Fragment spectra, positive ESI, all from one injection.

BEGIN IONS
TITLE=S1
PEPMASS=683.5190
216.1378 11 C14H18NO+
234.1484 5 C14H20NO2+
235.1507 3
244.1342 11
251.0901 6 C13H15O5+
260.1339 4
262.1434 25 C15H20NO3+
263.1373 6
272.1316 7
280.1525 11
288.1265 8
290.1412 21 C19H18N2O+•
291.1432 11 C13H23O7+
306.1314 13
308.1490 100 C16H22NO5+
309.1530 24
326.1585 9 C16H24NO6+
340.2164 7
362.2036 4
382.2236 3
429.0861 3
452.3383 5 C26H46NO5+
END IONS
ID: Ion formula probably C38H71N2O8+. This ion alone may not settle the call. tR 582 s.

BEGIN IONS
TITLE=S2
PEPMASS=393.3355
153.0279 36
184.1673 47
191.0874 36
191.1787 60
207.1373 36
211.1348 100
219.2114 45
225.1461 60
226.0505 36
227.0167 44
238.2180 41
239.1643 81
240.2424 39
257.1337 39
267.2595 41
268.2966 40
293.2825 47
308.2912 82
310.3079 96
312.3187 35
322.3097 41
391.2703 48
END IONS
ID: Ion formula probably C25H45O3+. tR 584 s.

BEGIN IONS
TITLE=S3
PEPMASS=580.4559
190.1213 17
192.1358 37
193.0845 11
193.1422 3
216.1026 8 C13H14NO2+
218.1176 34 C13H16NO2+
220.0960 34 C12H14NO3+
220.1289 9
234.1264 4
236.1289 21 C13H18NO3+
237.1308 6
238.1071 8 C12H16NO4+
238.1333 6
262.1073 32 C14H16NO4+
263.1130 12
264.1227 100 C14H18NO4+
265.1264 23
266.1276 5
280.1186 10 C14H18NO5+
282.1289 12
283.1365 5
284.1543 4
END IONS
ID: Ion formula probably C34H62NO6+. This ion alone may not settle the call. tR 586 s.

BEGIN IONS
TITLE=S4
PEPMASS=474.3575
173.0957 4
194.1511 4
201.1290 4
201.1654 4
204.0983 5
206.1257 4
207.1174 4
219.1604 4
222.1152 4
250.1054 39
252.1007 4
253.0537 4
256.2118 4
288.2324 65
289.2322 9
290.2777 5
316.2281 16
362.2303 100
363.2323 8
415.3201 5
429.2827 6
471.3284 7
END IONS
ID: Ion formula probably C29H48NO4+. A better scan would help confirm this. tR 586 s.

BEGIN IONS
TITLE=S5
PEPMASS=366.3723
179.0825 1
199.9695 4
202.8504 1
212.2320 1
214.2192 2
216.1010 2
231.1174 1
275.0870 1
280.2591 1
283.2766 1
284.2939 100 C18H38NO+ loss of C6H10
285.2989 12
286.3023 2
293.1988 2
310.3211 2
349.3267 1
350.3397 1
364.3589 2
366.3743 14 C24H48NO+ (precursor)
END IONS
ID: The ion is C24H48NO+. A better scan would help confirm this. tR 587 s.

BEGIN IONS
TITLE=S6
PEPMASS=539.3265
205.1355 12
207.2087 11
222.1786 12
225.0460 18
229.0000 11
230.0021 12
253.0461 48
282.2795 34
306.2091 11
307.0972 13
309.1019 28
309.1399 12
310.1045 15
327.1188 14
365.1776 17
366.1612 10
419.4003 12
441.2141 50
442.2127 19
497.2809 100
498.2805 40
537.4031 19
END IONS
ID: The ion is C31H49NaO4P+. This ion alone may not settle the call. tR 590 s.

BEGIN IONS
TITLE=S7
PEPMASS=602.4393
177.0875 11 C9H14NaO2+
191.1080 7
193.1231 17 C12H17O2+
196.1129 6 C14H14N+
204.1873 7
209.0811 11 C11H13O4+
230.1565 7
232.1370 8
249.1396 6
283.2240 7 C15H32NaO3+
337.2352 10 C18H34NaO4+
347.2230 8 C21H31O4+
376.1756 7
469.7897 6
488.2954 41 C26H43NNaO6+
490.3154 35 C26H45NNaO6+
491.3097 16
492.3258 9
587.4615 6
599.3452 6
600.4213 100
602.4376 99 C34H61NNaO6+ (precursor)
END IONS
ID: Ion formula probably C34H61NNaO6+. A better scan would help confirm this. tR 591 s.

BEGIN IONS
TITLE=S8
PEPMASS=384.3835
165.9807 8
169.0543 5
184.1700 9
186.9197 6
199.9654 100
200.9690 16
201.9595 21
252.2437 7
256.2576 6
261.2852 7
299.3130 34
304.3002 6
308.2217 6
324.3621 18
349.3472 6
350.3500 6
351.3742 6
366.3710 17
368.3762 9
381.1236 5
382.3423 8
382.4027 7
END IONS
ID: The ion is C24H50NO2+. Much of the strong signal is not assigned to this ion. tR 591 s.

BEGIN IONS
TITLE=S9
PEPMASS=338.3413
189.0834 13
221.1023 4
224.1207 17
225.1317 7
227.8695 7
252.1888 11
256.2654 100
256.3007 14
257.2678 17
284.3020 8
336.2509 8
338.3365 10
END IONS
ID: The ion is C22H44NO+. A better scan would help confirm this. tR 593 s.

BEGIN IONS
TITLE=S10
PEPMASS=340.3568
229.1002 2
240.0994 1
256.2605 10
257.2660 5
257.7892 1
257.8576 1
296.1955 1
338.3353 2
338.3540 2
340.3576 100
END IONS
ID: The ion is C22H46NO+. A better scan would help confirm this. tR 594 s.

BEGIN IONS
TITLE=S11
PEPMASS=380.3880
213.9837 1
298.3101 100 C19H40NO+ loss of C6H10
299.3118 14
300.3162 2
380.3878 13 C25H50NO+ (precursor)
END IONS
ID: Likely formula C25H49NO ([M+H]+, ion C25H50NO+). tR 596 s.

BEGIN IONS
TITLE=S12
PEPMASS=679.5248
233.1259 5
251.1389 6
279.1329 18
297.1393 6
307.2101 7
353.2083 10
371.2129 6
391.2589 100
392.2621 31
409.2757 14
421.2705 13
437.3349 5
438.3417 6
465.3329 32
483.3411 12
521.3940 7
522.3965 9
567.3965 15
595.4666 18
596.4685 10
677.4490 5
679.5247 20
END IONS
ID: Tentative formulas, best first: C39H71N2O7+ 0.28. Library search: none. tR 596 s.

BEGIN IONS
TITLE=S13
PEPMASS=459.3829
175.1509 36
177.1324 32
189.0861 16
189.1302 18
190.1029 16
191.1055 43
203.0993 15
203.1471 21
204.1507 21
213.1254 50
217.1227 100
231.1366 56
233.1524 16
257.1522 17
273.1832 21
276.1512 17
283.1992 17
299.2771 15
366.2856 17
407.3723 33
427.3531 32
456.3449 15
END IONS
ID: Ion formula probably C30H51O3+. tR 598 s.

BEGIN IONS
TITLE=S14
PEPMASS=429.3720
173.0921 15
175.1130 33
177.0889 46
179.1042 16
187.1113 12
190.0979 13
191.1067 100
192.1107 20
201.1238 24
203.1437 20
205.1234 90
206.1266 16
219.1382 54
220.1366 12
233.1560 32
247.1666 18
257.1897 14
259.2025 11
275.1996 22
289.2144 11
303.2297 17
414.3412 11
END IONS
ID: The ion is C29H49O2+. tR 602 s.

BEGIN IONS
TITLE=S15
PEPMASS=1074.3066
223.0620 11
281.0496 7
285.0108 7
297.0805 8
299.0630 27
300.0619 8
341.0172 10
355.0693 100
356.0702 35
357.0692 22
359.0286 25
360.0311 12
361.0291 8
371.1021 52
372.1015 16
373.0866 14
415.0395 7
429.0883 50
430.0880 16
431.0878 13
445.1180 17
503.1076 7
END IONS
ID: Reads as siloxane background ion. tR 609 s.

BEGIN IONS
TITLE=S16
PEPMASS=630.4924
179.0315 7
195.0646 26 C10H11O4+
195.1132 6
197.0784 28
198.0831 6
213.0764 5 C10H13O5+
221.0441 33 C11H9O5+
223.0596 32 C11H11O5+
233.2281 5
239.0572 37
240.0667 8
241.0713 100 C11H13O6+
242.0759 9
259.0772 5
265.1920 12
277.1072 6 C15H17O5+
297.1286 5
313.1301 5
355.1716 5
409.1809 5
521.3098 25
628.4617 7
END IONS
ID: Ion formula probably C35H68NO8+. A better scan would help confirm this. tR 609 s.

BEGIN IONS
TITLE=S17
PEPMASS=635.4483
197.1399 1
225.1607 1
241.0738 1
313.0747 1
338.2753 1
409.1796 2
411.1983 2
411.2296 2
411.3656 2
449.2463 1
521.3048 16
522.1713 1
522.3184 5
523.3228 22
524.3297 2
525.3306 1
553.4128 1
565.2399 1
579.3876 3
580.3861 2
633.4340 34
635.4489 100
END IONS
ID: Ion formula probably C35H64NaO8+. This ion alone may not settle the call. tR 610 s.

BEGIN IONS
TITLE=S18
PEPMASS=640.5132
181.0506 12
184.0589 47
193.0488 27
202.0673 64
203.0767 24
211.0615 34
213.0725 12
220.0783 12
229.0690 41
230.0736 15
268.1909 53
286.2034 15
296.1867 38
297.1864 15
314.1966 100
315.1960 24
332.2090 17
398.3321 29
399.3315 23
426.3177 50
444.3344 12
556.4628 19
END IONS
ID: Ion formula probably C37H70NO7+. A better scan would help confirm this. tR 617 s.

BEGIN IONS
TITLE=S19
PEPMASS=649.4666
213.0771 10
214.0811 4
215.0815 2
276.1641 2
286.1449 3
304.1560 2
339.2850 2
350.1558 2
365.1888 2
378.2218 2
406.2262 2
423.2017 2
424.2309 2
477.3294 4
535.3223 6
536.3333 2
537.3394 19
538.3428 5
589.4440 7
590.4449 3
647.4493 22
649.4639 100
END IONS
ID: Ion formula probably C36H66NaO8+. This ion alone may not settle the call. tR 618 s.

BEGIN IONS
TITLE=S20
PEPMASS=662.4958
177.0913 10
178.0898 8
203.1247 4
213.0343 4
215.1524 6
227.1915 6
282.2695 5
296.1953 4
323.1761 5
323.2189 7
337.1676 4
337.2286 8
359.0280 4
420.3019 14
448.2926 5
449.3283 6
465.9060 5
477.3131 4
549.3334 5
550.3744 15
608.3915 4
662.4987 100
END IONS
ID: Ion formula probably C37H69NNaO7+. This ion alone may not settle the call. tR 618 s.

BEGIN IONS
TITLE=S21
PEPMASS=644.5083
185.0801 3
193.0502 15 C10H9O4+
195.0638 12
207.0643 4
209.0759 5
211.0583 15
213.0761 100 C10H13O5+
214.0805 5
215.0847 3
215.1827 3
231.0882 5
246.8805 2
253.0739 7
423.2052 2
434.2896 2
476.2789 4
535.3333 4
536.3231 5
580.9517 3
589.4443 3
642.4626 3
642.5363 4
END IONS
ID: Ion formula probably C36H70NO8+. A better scan would help confirm this. tR 620 s.

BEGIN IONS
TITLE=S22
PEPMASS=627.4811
177.0867 7
178.0865 6
193.0506 35
193.1149 6
194.0579 20 C10H10O4+•
195.0666 31
204.1797 6
208.1732 5
211.0571 27
213.0758 100 C10H13O5+
214.0782 23
259.1718 8
265.1986 6
265.2459 6
313.2654 6
317.2122 5 C20H29O3+
337.2333 6
354.2729 6
411.3633 5
433.3338 5
624.3641 5
624.6398 9
END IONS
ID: Ion formula probably C36H67O8+. This ion alone may not settle the call. tR 621 s.

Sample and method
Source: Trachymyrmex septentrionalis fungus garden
MS platform: maXis
Extract: dichloromethane/methanol
Material: fungus garden
Method: C18 reversed phase, ESI, maXis Q-TOF
Project: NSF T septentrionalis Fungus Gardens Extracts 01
